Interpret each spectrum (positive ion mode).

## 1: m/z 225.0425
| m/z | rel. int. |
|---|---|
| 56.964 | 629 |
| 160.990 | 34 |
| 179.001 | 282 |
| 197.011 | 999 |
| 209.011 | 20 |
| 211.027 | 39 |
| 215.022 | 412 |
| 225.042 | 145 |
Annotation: Likely metal adduct ion. Confidence 0.76. Retention time: 11.3 min.

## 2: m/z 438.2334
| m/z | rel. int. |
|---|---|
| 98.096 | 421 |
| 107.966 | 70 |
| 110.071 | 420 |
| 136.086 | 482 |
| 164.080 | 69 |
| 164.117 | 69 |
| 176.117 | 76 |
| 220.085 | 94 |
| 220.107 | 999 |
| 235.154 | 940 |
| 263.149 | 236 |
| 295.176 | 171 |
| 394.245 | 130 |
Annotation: Losses from the precursor: C8H13NO5 to 235.154. Fragments with one fitting formula: 164.117 C9H14N3+, 136.086 C7H10N3+, 110.071 C5H8N3+, 98.096 C6H12N+. Formula candidates: C20H32N5O6+ (score 0.11, explains 91%). Retention time: 11.0 min.

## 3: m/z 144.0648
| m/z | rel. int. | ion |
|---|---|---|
| 55.054 | 220 | C4H7+ |
| 56.049 | 666 | C3H6N+ |
| 69.069 | 882 | C5H9+ |
| 70.065 | 680 | C4H8N+ |
| 84.044 | 281 | C4H6NO+ |
| 84.080 | 180 |  |
| 86.096 | 220 |  |
| 88.039 | 997 | C3H6NO2+ |
| 98.059 | 978 | C5H8NO+ |
| 98.096 | 999 |  |
| 115.053 | 176 |  |
| 116.106 | 248 |  |
| 129.995 | 184 |  |
| 144.065 | 296 | precursor |
Annotation: Ion formula C6H10NO3+; adduct and structure open. Confidence 0.98. Retention time: 11.5 min.

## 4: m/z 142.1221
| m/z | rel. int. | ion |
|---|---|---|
| 55.054 | 947 | C4H7+ |
| 56.049 | 145 | C3H6N+ |
| 57.069 | 199 | C4H9+ |
| 68.049 | 238 | C4H6N+ |
| 70.065 | 271 | C4H8N+ |
| 82.065 | 152 | C5H8N+ |
| 83.085 | 359 | C6H11+ |
| 84.080 | 815 | C5H10N+ |
| 86.059 | 142 | C4H8NO+ |
| 96.080 | 300 | C6H10N+ |
| 97.100 | 242 | C7H13+ |
| 114.090 | 999 | C6H12NO+ |
| 115.053 | 143 |  |
| 142.122 | 286 | precursor |
Annotation: Ion C8H16NO+, likely [M+H]+ of C8H15NO; structure open. Confidence 0.73. Retention time: 10.1 min.
Chance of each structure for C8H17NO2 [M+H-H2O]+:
- Pregabalin, CC(C)CC(CN)CC(=O)O: 0.11
- something else: 0.89

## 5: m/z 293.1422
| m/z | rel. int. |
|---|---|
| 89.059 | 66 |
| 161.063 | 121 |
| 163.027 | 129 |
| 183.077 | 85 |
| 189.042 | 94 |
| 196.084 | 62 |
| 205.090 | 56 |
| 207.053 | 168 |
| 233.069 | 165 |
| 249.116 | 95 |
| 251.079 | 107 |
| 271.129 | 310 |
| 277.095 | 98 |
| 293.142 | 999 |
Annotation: Reads as calcium adduct ion (CaC15H25O3+). Confidence 0.55. Retention time: 11.1 min.

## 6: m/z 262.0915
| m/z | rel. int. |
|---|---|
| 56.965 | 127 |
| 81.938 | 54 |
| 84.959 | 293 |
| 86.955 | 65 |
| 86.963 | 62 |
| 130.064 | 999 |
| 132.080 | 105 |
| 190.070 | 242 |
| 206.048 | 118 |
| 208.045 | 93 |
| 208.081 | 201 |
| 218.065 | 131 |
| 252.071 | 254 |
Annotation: Formula candidates: C10H16NO7+ (score 0.26, explains 34%); C11H20NO2S2+ (score 0.21, explains 54%). Retention time: 11.2 min.

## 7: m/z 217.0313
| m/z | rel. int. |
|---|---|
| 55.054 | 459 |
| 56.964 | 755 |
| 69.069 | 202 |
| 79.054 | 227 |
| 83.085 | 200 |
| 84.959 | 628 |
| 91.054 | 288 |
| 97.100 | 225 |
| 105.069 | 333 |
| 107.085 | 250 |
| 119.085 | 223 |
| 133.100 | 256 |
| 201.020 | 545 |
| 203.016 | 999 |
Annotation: Fragments with one fitting formula: 91.054 C7H7+, 79.054 C6H7+. Retention time: 11.6 min.

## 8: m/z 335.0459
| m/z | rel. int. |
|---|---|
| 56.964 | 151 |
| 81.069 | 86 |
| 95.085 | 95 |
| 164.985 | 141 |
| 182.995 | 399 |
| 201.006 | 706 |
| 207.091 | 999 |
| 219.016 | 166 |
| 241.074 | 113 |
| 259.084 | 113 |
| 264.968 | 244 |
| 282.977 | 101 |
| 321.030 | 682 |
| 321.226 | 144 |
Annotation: Fragments with one fitting formula: 95.085 C7H11+, 81.069 C6H9+. Retention time: 11.4 min.

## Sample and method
Organism: Homo sapiens
Instrument: Orbitrap Fusion Lumos
Preparation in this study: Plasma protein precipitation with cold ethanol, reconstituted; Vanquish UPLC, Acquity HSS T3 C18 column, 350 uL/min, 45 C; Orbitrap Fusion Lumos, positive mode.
Group: suite 1 material B
Material: plasma (NIST RM 8231 suite)
Extract: cold ethanol protein precipitation
Method: C18 HSS T3, positive mode
Dataset: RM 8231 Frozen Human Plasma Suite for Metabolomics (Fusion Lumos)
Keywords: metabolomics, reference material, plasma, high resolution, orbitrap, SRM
